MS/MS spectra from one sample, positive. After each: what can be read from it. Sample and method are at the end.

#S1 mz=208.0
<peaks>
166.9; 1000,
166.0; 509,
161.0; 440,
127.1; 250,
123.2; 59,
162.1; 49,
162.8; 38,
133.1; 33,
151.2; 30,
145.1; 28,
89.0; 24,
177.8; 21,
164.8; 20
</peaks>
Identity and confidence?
Likely inorganic or metal-containing ion. This scan alone may not settle the call. Eluted at 856 s.

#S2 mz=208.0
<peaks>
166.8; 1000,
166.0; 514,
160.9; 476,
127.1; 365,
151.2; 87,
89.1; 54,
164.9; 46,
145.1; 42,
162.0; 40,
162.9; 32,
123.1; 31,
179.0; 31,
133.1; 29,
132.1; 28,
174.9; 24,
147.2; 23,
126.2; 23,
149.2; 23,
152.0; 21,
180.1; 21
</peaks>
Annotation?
Likely inorganic or metal-containing ion. Eluted at 789 s.

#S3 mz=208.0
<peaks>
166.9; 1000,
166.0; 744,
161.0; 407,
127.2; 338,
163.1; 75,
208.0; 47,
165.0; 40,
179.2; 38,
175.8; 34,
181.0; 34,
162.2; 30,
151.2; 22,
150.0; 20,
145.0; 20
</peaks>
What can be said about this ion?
Likely inorganic or metal-containing ion. This scan alone may not settle the call. Eluted at 889 s.

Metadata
Organism or sample type: Thalassiosira pseudonana
Mass spectrometer: Thermo Scientific LTQ FT Ultra
Run details: extract: 90:10 water:acetonitrile; method: reverse phase LC, LTQ FT Ultra, ESI positive
Data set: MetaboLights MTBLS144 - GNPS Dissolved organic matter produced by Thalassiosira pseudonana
